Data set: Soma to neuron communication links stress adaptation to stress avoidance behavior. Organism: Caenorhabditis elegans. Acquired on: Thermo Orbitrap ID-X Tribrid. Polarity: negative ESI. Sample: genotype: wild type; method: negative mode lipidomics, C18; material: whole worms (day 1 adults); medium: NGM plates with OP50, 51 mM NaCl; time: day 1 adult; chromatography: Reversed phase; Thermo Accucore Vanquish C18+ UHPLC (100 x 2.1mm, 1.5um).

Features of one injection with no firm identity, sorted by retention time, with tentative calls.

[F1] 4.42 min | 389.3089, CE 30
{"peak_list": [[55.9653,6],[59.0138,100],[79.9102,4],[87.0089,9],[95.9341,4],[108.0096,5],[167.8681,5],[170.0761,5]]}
Tentative formulas, best first: C22H45O3S-, score 0.29. The spectrum may be mixed.

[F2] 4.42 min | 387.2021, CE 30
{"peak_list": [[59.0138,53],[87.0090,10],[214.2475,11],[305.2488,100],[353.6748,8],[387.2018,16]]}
Best ion formula, uncertain: C19H31O8-. This scan alone may not settle the call. Much of the strong signal is not assigned to this ion. The spectrum may be mixed.

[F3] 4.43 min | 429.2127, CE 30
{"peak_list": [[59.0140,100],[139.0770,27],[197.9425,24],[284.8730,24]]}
Composition C21H33O9-; not identified further. This scan alone may not settle the call. Estimated probability 0.97. The spectrum may be mixed.

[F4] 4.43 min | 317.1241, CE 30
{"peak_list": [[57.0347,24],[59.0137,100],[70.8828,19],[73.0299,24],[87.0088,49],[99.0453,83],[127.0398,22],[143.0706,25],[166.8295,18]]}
Best ion formula, uncertain: C14H21O8-. Estimated probability 0.57. The spectrum may be mixed.

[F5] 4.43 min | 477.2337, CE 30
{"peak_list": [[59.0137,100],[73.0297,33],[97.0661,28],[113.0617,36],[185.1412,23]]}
Best ion formula, uncertain: C22H37O11-. This scan alone may not settle the call. Estimated probability 0.79. The spectrum may be mixed.

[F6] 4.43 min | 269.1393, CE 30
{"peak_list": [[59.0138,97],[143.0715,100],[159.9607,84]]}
Best ion formula, uncertain: C14H21O5-. Estimated probability 0.73. The spectrum may be mixed.

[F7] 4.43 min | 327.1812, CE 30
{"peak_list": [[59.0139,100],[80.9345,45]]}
Composition C17H27O6-; not identified further. This scan alone may not settle the call. Estimated probability 0.93. The spectrum may be mixed.

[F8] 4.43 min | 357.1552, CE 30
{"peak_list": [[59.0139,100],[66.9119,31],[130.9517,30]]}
Best ion formula, uncertain: C17H25O8-. Estimated probability 0.64. The spectrum may be mixed.
